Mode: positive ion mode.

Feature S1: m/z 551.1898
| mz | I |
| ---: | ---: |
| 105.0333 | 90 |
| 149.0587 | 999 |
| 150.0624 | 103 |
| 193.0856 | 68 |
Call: Ion formula probably C30H31O10+. This scan alone may not settle the call. Estimated probability 0.77. Elutes at 400 s.
Peak formulas, by exact mass: m/z 193.0856 C11H13O3+ | m/z 149.0587 C9H9O2+ | m/z 105.0333 C7H5O+

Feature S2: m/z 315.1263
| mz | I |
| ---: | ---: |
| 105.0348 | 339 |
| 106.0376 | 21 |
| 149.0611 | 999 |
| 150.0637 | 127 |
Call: Likely Diethylene glycol dibenzoate, O=C(OCCOCCOC(=O)c1ccccc1)c1ccccc1 or a close isomer (C18H18O5, [M+H]+). Estimated probability 0.89. Elutes at 476 s.
Structure candidates for C18H18O5 [M+H]+, most likely first: Diethylene glycol dibenzoate, O=C(OCCOCCOC(=O)c1ccccc1)c1ccccc1 0.45 | other 0.55
Peak formulas, by exact mass: m/z 149.0611 C9H9O2+ | m/z 105.0348 C7H5O+

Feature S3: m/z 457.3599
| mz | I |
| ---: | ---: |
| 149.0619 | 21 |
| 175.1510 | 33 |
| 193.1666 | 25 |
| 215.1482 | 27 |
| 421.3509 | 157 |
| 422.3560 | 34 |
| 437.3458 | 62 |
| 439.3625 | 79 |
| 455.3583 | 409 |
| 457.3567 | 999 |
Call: Ion formula probably C30H47O3+. The selected precursor is its M+2 isotope peak. Estimated probability 0.72. Elutes at 480 s.

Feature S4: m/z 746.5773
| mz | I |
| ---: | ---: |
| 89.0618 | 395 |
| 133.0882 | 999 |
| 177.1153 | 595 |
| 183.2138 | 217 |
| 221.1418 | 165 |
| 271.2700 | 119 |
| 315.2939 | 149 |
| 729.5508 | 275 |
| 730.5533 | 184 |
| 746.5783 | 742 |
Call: Precursor loses NH3 to 729.5508. Elutes at 444 s.

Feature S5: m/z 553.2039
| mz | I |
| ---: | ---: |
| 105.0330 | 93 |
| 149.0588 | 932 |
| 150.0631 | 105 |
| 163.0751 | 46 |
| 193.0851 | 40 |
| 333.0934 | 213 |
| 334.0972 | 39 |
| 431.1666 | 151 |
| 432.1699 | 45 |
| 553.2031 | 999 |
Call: C28H34NaO10+; most likely C28H34O10 as [M+Na]+. No structure assigned. This scan alone may not settle the call. Estimated probability 0.70. Elutes at 406 s.
Structure candidates for C28H34O10 [M+Na]+, most likely first: bis[2-(2-benzoyloxyethoxy)ethyl] hexanedioate, O=C(CCCCC(=O)OCCOCCOC(=O)c1ccccc1)OCCOCCOC(=O)c1ccccc1 0.26 | other 0.74
Peak formulas, by exact mass: m/z 553.2031 C28H34NaO10+ precursor | m/z 333.0934 C15H18NaO7+

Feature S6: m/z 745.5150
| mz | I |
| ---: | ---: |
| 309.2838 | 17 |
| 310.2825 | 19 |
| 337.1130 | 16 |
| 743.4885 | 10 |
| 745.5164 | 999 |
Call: Ion formula probably C38H74NaO12+. Another ion of the same compound would help confirm this. Elutes at 505 s.

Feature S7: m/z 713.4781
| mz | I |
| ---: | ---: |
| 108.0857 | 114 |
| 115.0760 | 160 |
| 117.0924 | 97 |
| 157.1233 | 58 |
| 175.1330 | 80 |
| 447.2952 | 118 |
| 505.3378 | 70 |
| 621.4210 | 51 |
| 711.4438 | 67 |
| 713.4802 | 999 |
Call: Unassigned. Elutes at 560 s.

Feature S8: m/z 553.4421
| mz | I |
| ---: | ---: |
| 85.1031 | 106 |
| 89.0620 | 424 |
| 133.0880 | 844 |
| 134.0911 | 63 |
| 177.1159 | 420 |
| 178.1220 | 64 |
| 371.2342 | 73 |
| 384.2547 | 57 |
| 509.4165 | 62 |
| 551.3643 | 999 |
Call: Ion formula probably C28H61N2O8+. Another ion of the same compound would help confirm this. Elutes at 438 s.

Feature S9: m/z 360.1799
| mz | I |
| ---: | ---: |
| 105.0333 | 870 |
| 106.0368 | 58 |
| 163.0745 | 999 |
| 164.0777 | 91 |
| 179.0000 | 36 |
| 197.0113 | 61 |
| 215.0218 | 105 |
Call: Tentatively Di(propylene glycol) dibenzoate, CC(COCC(C)OC(=O)c1ccccc1)OC(=O)c1ccccc1 (C20H22O5, [M+NH4]+). Class: Benzene and substituted derivatives. Estimated probability 0.62. Elutes at 404 s.
Structure candidates for C20H22O5 [M+NH4]+, most likely first: Di(propylene glycol) dibenzoate, CC(COCC(C)OC(=O)c1ccccc1)OC(=O)c1ccccc1 0.62 | 2-(2-benzoyloxypropoxy)propyl benzoate, CC(COC(=O)c1ccccc1)OCC(C)OC(=O)c1ccccc1 0.14 | 2-(1-benzoyloxypropan-2-yloxy)propyl benzoate, CC(COC(=O)c1ccccc1)OC(C)COC(=O)c1ccccc1 0.06 | 3-(3-benzoyloxypropoxy)propyl benzoate, O=C(OCCCOCCCOC(=O)c1ccccc1)c1ccccc1 0.04 | other 0.14
Peak formulas, by exact mass: m/z 163.0745 C10H11O2+ | m/z 105.0333 C7H5O+

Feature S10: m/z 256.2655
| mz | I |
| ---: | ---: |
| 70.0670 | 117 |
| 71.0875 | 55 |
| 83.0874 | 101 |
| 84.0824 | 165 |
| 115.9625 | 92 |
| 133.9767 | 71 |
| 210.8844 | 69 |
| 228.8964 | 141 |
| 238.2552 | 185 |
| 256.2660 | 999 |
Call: C16H34NO+; most likely C16H33NO as [M+H]+. No structure assigned. Estimated probability 0.79. Elutes at 523 s.
Peak formulas, by exact mass: m/z 256.2660 C16H34NO+ precursor | m/z 238.2552 C16H32N+ (H2O lost) | m/z 84.0824 C5H10N+ | m/z 83.0874 C6H11+ | m/z 71.0875 C5H11+ | m/z 70.0670 C4H8N+

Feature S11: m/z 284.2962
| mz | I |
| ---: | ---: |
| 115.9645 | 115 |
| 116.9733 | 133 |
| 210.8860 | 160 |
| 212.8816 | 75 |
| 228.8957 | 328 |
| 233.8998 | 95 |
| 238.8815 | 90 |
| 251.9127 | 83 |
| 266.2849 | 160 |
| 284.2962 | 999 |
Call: C18H38NO+; most likely C18H37NO as [M+H]+. No structure assigned. Elutes at 559 s.

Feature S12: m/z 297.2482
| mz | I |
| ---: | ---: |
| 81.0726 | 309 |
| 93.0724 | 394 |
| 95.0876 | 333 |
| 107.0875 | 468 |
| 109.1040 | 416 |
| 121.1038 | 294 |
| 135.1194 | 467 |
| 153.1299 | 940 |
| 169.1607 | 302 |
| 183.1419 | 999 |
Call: Small ions: 95.0876 C7H11+. Elutes at 425 s.

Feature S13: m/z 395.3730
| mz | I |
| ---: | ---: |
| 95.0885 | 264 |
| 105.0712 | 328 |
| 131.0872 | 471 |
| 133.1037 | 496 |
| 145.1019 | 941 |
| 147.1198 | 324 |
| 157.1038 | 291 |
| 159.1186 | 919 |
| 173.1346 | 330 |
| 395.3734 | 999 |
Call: Unknown. Elutes at 472 s.

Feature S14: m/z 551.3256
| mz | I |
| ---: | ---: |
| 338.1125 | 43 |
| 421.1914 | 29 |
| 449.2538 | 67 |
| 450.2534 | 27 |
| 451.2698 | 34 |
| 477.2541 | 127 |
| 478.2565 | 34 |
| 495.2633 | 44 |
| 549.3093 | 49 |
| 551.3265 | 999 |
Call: Ion formula probably C33H44FN2O4+. This scan alone may not settle the call. Estimated probability 0.73. Elutes at 505 s.
Structure candidates for C33H43FN2O4 [M+H]+, most likely first: Cc1nc2c(cc(C3CCC(C)(C)CC3)n2C)c(-c2cc(F)c3c(c2C)CCCO3)c1C(OC(C)(C)C)C(=O)O 0.27 | other 0.73
Peak formulas, by exact mass: m/z 551.3265 C33H44FN2O4+ precursor | m/z 495.2633 C29H36FN2O4+ (C4H8 lost) | m/z 477.2541 C29H34FN2O3+ (C4H10O lost) | m/z 449.2538 C29H34FO3+ | m/z 421.1914 C25H26FN2O3+

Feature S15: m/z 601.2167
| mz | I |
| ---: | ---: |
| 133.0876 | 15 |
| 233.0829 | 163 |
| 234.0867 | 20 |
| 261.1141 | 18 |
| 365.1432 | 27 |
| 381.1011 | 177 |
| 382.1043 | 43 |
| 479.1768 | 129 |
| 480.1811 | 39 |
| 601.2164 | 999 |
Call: Ion formula probably C25H38NaO15+. This spectrum alone may not be enough to confirm it. Estimated probability 0.55. Elutes at 431 s.
Peak formulas, by exact mass: m/z 601.2164 C25H38NaO15+ precursor | m/z 261.1141 C15H17O4+ | m/z 233.0829 C13H13O4+ | m/z 133.0876 C6H13O3+

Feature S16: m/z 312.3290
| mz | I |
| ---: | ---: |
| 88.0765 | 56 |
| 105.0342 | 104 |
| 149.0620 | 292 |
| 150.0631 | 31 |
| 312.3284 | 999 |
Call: The ion is C20H42NO+. This scan alone may not settle the call. Elutes at 532 s.

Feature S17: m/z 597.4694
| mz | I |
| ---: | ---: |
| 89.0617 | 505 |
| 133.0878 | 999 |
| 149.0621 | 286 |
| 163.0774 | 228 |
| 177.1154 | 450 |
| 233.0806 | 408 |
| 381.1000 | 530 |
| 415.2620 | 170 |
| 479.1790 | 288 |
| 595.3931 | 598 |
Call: Small ions: 89.0617 C4H9O2+. Often a marker: 89.0617 (polyethylene glycol unit); isomers are possible. Elutes at 439 s.

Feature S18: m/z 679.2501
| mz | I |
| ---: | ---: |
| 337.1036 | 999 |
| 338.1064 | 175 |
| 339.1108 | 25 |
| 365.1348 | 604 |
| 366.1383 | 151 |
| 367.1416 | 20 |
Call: C38H40NaO10+; most likely C19H20O5 as [2M+Na]+. No structure assigned. Another ion of the same compound would help confirm this. Estimated probability 0.74. Elutes at 394 s.

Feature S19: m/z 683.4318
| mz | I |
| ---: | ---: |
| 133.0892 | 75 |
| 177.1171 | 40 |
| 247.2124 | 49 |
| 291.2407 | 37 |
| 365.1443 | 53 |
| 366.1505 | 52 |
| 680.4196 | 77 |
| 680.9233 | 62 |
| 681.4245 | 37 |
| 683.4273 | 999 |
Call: Ion formula probably C35H64NaO11+. This scan alone may not settle the call. Elutes at 419 s.

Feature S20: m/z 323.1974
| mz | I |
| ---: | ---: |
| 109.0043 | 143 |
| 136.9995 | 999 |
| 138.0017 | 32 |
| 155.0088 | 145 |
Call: [M+H]+ of C15H31O5P, probably butyl 3-dibutoxyphosphorylpropanoate, CCCCOC(=O)CCP(=O)(OCCCC)OCCCC. Class: Organic phosphonic acids and derivatives. Estimated probability 0.72. Elutes at 387 s.
Structure candidates for C15H31O5P [M+H]+, most likely first: butyl 3-dibutoxyphosphorylpropanoate, CCCCOC(=O)CCP(=O)(OCCCC)OCCCC 0.72 | other 0.28
Peak formulas, by exact mass: m/z 155.0088 C3H8O5P+ | m/z 136.9995 C3H6O4P+ | m/z 109.0043 C2H6O3P+

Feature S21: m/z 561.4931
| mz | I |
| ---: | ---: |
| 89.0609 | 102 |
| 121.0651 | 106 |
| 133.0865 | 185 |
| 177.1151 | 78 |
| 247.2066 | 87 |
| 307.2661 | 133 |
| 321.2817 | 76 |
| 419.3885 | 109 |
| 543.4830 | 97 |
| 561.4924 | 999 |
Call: The ion is C36H65O4+. This scan alone may not settle the call. Estimated probability 0.97. Elutes at 412 s.
Peak formulas, by exact mass: m/z 561.4924 C36H65O4+ precursor | m/z 543.4830 C36H63O3+ (H2O lost) | m/z 419.3885 C28H51O2+ | m/z 321.2817 C21H37O2+ | m/z 307.2661 C20H35O2+ | m/z 247.2066 C17H27O+ | m/z 121.0651 C8H9O+

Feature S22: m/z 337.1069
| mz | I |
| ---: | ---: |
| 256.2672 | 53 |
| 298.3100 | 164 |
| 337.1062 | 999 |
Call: Ion formula probably C18H18NaO5+. This scan alone may not settle the call. Elutes at 549 s.

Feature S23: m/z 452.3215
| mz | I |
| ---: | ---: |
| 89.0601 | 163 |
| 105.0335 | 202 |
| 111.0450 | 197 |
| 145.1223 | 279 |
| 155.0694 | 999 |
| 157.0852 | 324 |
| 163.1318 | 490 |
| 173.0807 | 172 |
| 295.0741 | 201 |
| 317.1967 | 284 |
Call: Tentatively Bis[2-(2-butoxyethoxy)ethyl] hexandioate, CCCCOCCOCCOC(=O)CCCCC(=O)OCCOCCOCCCC (C22H42O8, [M+NH4]+). Estimated probability 0.66. Elutes at 399 s.
Structure candidates for C22H42O8 [M+NH4]+, most likely first: Bis[2-(2-butoxyethoxy)ethyl] hexandioate, CCCCOCCOCCOC(=O)CCCCC(=O)OCCOCCOCCCC 0.66 | bis[2-[2-(2-methylpropoxy)ethoxy]ethyl] hexanedioate, CC(C)COCCOCCOC(=O)CCCCC(=O)OCCOCCOCC(C)C 0.05 | other 0.29
Peak formulas, by exact mass: m/z 173.0807 C8H13O4+ | m/z 163.1318 C8H19O3+ | m/z 157.0852 C8H13O3+ | m/z 155.0694 C8H11O3+ | m/z 145.1223 C8H17O2+ | m/z 111.0450 C6H7O2+ | m/z 105.0335 C7H5O+ | m/z 89.0601 C4H9O2+

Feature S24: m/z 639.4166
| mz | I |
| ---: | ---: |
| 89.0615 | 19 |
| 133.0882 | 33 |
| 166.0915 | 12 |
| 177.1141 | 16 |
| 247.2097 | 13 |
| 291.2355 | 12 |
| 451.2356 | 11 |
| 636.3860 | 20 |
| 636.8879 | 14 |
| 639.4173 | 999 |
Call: Ion formula probably C33H60NaO10+. This scan alone may not settle the call. Elutes at 427 s.

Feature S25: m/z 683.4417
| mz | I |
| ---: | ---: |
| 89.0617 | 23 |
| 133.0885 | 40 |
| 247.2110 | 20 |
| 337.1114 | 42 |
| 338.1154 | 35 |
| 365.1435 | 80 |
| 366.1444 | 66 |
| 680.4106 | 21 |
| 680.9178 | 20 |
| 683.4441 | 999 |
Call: Ion formula probably C35H64NaO11+. This scan alone may not settle the call. Estimated probability 0.69. Elutes at 426 s.
Structure candidates for C35H64O11 [M+Na]+, most likely first: CCCCCCCCCc1ccc(OCCOCCOCCOCCOCCOCCOCCOCCOCCOCCO)cc1 0.36 | other 0.64
Peak formulas, by exact mass: m/z 89.0617 C4H9O2+

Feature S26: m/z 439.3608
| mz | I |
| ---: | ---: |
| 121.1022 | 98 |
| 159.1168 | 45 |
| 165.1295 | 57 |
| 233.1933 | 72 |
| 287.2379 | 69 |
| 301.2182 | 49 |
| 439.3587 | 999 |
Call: C30H47O2+; most likely C30H46O2 as [M+H]+. No structure assigned. Class: Prenol lipids. This scan alone may not settle the call. Estimated probability 0.88. Elutes at 545 s.
Structure candidates for C30H46O2 [M+H]+, most likely first: Olean-12-ene-3,11-dione, CC1(C)CCC2(C)CCC3(C)C(=CC(=O)C4C5(C)CCC(=O)C(C)(C)C5CCC43C)C2C1 0.24 | CC1CCC2(C)CCC3(C)C(=CC(=O)C4C5(C)CCC(=O)C(C)(C)C5CCC43C)C2C1C 0.13 | CC1(CO)CCC2(C)CCC3(C)C(=CC(=O)C4C5(C)CC=CC(C)(C)C5CCC43C)C2C1 0.10 | other 0.53
Peak formulas, by exact mass: m/z 439.3587 C30H47O2+ precursor | m/z 301.2182 C20H29O2+ | m/z 287.2379 C20H31O+ | m/z 165.1295 C11H17O+ | m/z 159.1168 C12H15+ | m/z 121.1022 C9H13+

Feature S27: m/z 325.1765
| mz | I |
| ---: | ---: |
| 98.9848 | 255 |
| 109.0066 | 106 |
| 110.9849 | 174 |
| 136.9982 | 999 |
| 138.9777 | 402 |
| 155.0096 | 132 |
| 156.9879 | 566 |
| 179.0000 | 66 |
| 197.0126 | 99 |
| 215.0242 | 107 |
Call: C14H30O6P+; most likely C14H29O6P as [M+H]+. No structure assigned. Estimated probability 0.75. Elutes at 391 s.
Structure candidates for C14H29O6P [M+H]+, most likely first: CCCCOC(=O)COP(=O)(OCCCC)OCCCC (in silico) 0.10 | other 0.90
Peak formulas, by exact mass: m/z 155.0096 C3H8O5P+ | m/z 138.9777 C2H4O5P+ | m/z 136.9982 C3H6O4P+ | m/z 110.9849 CH4O4P+ | m/z 109.0066 C2H6O3P+ | m/z 98.9848 H4O4P+

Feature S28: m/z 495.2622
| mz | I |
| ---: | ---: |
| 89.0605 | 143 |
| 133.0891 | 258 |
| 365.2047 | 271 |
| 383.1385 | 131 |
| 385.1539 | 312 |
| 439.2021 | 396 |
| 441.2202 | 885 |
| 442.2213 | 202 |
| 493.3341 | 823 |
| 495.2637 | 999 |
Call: C30H40O4P+; most likely C30H39O4P as [M+H]+. No structure assigned. This scan alone may not settle the call. Estimated probability 0.72. Elutes at 484 s.
Structure candidates for C30H39O4P [M+H]+, most likely first: tris(4-tert-butylphenyl) phosphate, CC(C)(C)c1ccc(OP(=O)(Oc2ccc(C(C)(C)C)cc2)Oc2ccc(C(C)(C)C)cc2)cc1 0.33 | tris[4-(2-methylpropyl)phenyl] phosphate, CC(C)Cc1ccc(OP(=O)(Oc2ccc(CC(C)C)cc2)Oc2ccc(CC(C)C)cc2)cc1 0.10 | other 0.57
Peak formulas, by exact mass: m/z 495.2637 C30H40O4P+ precursor | m/z 441.2202 C26H34O4P+ (C4H6 lost) | m/z 439.2021 C26H32O4P+ (C4H8 lost) | m/z 385.1539 C22H26O4P+ | m/z 383.1385 C22H24O4P+

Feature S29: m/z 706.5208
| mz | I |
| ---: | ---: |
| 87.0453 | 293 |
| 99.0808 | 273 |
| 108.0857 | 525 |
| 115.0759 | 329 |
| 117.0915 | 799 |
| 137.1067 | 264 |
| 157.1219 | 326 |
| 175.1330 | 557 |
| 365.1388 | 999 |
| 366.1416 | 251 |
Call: Ion formula probably C41H73NO6P+. Another ion of the same compound would help confirm this. Estimated probability 0.73. Elutes at 550 s.
Peak formulas, by exact mass: m/z 175.1330 C9H19O3+ | m/z 157.1219 C9H17O2+ | m/z 117.0915 C6H13O2+ | m/z 115.0759 C6H11O2+ | m/z 99.0808 C6H11O+ | m/z 87.0453 C4H7O2+

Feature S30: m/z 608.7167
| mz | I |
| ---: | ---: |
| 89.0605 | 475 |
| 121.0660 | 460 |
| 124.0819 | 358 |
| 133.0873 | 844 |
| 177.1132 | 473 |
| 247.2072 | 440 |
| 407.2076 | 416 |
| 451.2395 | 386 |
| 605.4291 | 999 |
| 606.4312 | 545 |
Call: Small ions: 89.0605 C4H9O2+. Often a marker: 89.0605 (polyethylene glycol unit); isomers are possible. Elutes at 412 s.

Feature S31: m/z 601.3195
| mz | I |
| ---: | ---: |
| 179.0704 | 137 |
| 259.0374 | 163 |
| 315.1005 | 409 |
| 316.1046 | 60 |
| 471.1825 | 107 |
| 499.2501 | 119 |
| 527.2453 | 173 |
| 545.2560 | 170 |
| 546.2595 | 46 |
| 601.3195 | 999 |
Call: Ion formula probably C28H51NaO10P+. This scan alone may not settle the call. Estimated probability 0.74. Elutes at 492 s.
Peak formulas, by exact mass: m/z 601.3195 C28H51NaO10P+ precursor | m/z 545.2560 C24H43NaO10P+ (C4H8 lost) | m/z 527.2453 C24H41NaO9P+ (C4H10O lost) | m/z 179.0704 C10H11O3+

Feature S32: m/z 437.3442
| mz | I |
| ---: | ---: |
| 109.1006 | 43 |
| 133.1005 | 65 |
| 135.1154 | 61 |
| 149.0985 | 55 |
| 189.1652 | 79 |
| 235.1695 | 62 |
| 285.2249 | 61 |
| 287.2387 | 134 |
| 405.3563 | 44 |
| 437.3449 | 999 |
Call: The ion is C30H45O2+. Class: Prenol lipids. This scan alone may not settle the call. Estimated probability 0.97. Elutes at 534 s.
Structure candidates for C30H44O2 [M+H]+, most likely first: CC1CCC2(C)CCC3(C)C(=CC(=O)C4C5(C)C=CC(=O)C(C)(C)C5CCC43C)C2C1C (in silico) 0.09 | CC1(C)CCC2(C)CCC3(C)C(=CC(=O)C4C5(C)C=CC(=O)C(C)(C)C5CCC43C)C2C1 (in silico) 0.07 | other 0.84
Peak formulas, by exact mass: m/z 437.3449 C30H45O2+ precursor | m/z 287.2387 C20H31O+ | m/z 285.2249 C20H29O+ | m/z 235.1695 C15H23O2+ | m/z 189.1652 C14H21+ | m/z 135.1154 C10H15+ | m/z 133.1005 C10H13+ | m/z 109.1006 C8H13+

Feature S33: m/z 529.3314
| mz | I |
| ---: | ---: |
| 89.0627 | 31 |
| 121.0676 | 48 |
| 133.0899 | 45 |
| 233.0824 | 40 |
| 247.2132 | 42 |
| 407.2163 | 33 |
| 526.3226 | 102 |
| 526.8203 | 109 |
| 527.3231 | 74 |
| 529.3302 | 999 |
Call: Ion formula probably C26H51NaO7P+. Another ion of the same compound would help confirm this. Elutes at 423 s.

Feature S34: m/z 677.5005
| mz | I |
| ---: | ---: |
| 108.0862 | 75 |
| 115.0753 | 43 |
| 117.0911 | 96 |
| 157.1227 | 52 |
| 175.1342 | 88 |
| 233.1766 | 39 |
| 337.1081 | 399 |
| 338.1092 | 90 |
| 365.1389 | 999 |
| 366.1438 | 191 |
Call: Ion formula probably C37H70N2NaO7+. This scan alone may not settle the call. Elutes at 538 s.

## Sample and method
Species: Homo sapiens
Mass spectrometer: maXis
Preparation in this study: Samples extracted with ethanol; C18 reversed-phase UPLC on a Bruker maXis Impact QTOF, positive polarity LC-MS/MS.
Method: C18 RP-UPLC maXis Impact positive mode
Clinical group: healthy late preterm infant
Material: skin swab
Keywords: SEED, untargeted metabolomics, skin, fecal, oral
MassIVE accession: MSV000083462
